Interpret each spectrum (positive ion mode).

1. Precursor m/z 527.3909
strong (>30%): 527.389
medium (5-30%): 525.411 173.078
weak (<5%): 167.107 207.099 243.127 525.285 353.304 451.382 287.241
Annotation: Ion formula probably C28H56NaO7+. Another ion of the same compound would help confirm this. Observed at 9.6 min.

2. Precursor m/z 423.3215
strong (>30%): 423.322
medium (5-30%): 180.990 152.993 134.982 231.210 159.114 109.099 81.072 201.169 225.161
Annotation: Ion formula probably C27H44NaO2+. Another ion of the same compound would help confirm this. Observed at 9.5 min.

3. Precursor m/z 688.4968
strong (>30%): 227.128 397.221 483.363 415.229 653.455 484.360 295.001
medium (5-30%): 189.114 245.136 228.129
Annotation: The ion is C37H70NO10+. This scan alone may not settle the call. Observed at 9.6 min.

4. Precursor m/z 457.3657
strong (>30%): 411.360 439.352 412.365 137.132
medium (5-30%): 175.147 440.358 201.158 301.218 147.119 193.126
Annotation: The ion is C30H49O3+. Observed at 9.5 min.

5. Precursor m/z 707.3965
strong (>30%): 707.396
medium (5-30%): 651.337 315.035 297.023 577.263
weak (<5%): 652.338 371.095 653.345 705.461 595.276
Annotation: Candidate ion formulas, none certain: C38H59O12+ (77% of fragment height). Observed at 9.7 min.

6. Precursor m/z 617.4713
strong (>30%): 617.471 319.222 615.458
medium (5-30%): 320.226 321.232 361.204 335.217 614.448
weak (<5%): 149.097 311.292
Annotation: Ion formula probably C36H66NaO6+. This scan alone may not settle the call. Observed at 9.9 min.

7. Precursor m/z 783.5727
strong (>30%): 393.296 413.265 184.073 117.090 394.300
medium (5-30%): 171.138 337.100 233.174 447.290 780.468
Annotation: Low-mass fragments fit 171.138 C10H19O2+. Observed at 9.7 min.

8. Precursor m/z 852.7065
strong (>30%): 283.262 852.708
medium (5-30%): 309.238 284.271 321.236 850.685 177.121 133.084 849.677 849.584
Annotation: Ion formula probably C54H94NO6+. Observed at 9.9 min.
Peak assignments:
283.262: C18H35O2+
852.708: C54H94NO6+ (precursor)

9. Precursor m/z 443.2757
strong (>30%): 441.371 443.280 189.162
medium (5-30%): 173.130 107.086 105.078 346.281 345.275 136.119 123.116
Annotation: Low-mass fragments fit 123.116 C9H15+, 107.086 C8H11+. Observed at 9.6 min.

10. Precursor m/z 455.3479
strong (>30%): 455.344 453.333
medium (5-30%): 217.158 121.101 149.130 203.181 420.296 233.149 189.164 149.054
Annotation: Low-mass fragments fit 121.101 C9H13+. Candidate ion formulas, none certain: C25H47N2O5+ (51% of fragment height). Observed at 9.6 min.

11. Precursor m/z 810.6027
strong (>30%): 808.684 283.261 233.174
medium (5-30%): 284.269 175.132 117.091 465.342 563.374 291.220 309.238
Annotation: Ion formula probably C46H85NO8P+. This scan alone may not settle the call. Observed at 10.0 min.
Peak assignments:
117.091: C6H13O2+
175.132: C9H19O3+
233.174: C12H25O4+
283.261: C18H35O2+
291.220: C18H29NO2+•
563.374: C32H54NO5P+•

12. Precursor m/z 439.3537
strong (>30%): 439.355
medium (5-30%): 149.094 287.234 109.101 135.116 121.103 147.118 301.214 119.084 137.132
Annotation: C30H47O2+; most likely C30H46O2 as [M+H]+. No structure assigned. Observed at 9.6 min.

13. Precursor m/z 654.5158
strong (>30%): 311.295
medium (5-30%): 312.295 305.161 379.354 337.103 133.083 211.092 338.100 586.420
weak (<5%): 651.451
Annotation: Ion formula probably C34H72NO10+. This scan alone may not settle the call. Observed at 9.5 min.
Chance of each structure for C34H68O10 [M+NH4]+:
CCCCCCCCCCCCCCCCCC(=O)OCCOCCOCCOCCOCCOCCOCCOCCO (24%)
something else (76%)
Peak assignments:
311.295: C20H39O2+

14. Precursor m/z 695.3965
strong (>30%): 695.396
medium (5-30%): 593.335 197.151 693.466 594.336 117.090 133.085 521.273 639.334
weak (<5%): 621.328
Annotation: Precursor loses C4H8 to 639.334. Observed at 9.7 min.

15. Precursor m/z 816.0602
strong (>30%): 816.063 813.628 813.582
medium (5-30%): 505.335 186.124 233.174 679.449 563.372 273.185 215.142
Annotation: Unknown. Observed at 10.1 min.

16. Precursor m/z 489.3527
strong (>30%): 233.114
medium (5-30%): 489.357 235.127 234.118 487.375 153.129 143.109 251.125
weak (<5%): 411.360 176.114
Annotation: C28H50NaO5+; most likely C28H50O5 as [M+Na]+. No structure assigned. This scan alone may not settle the call. Observed at 9.8 min.
Peak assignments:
233.114: C12H18NaO3+
251.125: C12H20NaO4+
489.357: C28H50NaO5+ (precursor)

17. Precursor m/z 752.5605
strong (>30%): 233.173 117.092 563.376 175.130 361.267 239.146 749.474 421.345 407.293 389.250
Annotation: Ion formula probably C43H79NO7P+. This scan alone may not settle the call. Observed at 9.5 min.

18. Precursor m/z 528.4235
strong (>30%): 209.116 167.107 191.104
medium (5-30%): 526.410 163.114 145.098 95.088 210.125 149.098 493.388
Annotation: Ion formula probably C30H58NO6+. Observed at 10.0 min.
Peak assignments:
167.107: C10H15O2+
209.116: C12H17O3+
210.125: C12H18O3+•
493.388: C30H53O5+ loss of H2O + NH3

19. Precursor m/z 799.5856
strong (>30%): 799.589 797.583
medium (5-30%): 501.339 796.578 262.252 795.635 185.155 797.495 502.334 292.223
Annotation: Unassigned. Observed at 10.0 min.

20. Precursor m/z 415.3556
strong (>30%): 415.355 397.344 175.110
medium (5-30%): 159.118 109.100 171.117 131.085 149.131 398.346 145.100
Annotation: The ion is C28H47O2+. Observed at 9.8 min.

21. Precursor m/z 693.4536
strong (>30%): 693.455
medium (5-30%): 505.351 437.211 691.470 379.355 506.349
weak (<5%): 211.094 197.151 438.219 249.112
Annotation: The ion is C37H66NaO10+. This scan alone may not settle the call. Observed at 9.6 min.

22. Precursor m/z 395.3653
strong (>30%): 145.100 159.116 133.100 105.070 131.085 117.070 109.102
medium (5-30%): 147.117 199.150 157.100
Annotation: Ion formula probably C29H47+. Likely class: Steroids and steroid derivatives. Observed at 9.9 min.
Chance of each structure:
Ikshusterol, CCC(CCC(C)C1CCC2C3C(O)C=C4CC(O)CCC4(C)C3CCC12C)C(C)C as [M+H-2H2O]+ (19%)
Stigmast-4-ene-3,6-diol, CCC(CCC(C)C1CCC2C3CC(O)C4=CC(O)CCC4(C)C3CCC12C)C(C)C as [M+H-2H2O]+ (4%)
CCC(CCC(C)C1CCC2C3C=CC4=CC=CCC4(C)C3CCC12C)C(C)C as [M+H]+ (4%)
something else (73%)
Peak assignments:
105.070: C8H9+
109.102: C8H13+
117.070: C9H9+
131.085: C10H11+
133.100: C10H13+
145.100: C11H13+
147.117: C11H15+
157.100: C12H13+
159.116: C12H15+

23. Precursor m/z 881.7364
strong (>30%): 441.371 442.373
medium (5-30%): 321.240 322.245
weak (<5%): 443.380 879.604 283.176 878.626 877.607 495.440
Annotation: Ion formula probably C60H97O4+. This scan alone may not settle the call. Observed at 9.5 min.
Peak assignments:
321.240: C20H33O3+
441.371: C30H49O2+

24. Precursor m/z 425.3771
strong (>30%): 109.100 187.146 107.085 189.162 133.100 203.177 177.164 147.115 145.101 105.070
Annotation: The ion is C30H49O+. Observed at 9.6 min.

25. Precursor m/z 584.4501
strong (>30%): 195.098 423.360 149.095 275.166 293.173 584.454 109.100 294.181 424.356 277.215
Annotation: Ion formula probably C33H62NO7+. Observed at 9.8 min.
Peak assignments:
149.095: C10H13O+
275.166: C20H21N+•
277.215: C18H29O2+
293.173: C17H25O4+
294.181: C17H26O4+•
423.360: C30H47O+
584.454: C33H62NO7+ (precursor)

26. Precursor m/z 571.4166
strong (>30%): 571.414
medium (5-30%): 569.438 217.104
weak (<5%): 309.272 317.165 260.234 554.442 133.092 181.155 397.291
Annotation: Ion formula probably C30H60NaO8+. Observed at 9.6 min.

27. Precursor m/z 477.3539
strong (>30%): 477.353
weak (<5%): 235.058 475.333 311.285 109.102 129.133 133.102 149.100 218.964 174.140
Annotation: Ion formula probably C29H49O5+. This scan alone may not settle the call. Observed at 9.8 min.

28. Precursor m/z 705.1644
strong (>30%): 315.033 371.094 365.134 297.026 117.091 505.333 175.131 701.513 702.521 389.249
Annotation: Ion formula probably C30H34NaO18+. This scan alone may not settle the call. Observed at 9.8 min.

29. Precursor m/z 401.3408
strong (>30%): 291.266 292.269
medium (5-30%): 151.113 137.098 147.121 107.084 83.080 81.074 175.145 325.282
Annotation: The ion is C27H45O2+. Observed at 9.4 min.

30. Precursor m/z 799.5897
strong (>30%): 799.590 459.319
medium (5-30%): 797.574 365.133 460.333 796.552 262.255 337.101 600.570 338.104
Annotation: No confident match or formula. Observed at 9.4 min.

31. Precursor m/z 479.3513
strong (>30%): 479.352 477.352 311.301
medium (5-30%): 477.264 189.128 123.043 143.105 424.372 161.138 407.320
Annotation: Low-mass fragments fit 161.138 C6H17N4O+. Observed at 9.7 min.

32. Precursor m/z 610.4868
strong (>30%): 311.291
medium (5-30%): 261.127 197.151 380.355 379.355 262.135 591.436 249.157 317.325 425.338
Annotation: The ion is C32H68NO9+. This scan alone may not settle the call. Much of the strong signal is not assigned to this ion. Observed at 9.5 min.

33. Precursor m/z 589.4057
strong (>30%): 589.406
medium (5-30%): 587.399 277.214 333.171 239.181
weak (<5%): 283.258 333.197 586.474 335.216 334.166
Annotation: Ion formula probably C35H57O7+. This scan alone may not settle the call. Observed at 9.8 min.

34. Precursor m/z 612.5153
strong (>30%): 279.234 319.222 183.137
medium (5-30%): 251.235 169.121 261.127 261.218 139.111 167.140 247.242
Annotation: Ion formula probably C36H70NO6+. Another ion of the same compound would help confirm this. Observed at 9.9 min.

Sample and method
Organism: Homo sapiens
Mass spectrometer: maXis
Study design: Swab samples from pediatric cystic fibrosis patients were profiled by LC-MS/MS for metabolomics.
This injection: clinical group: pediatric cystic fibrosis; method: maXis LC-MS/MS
Project: Pediatric CF samples
Tags: Cystic fibrosis, pediatric
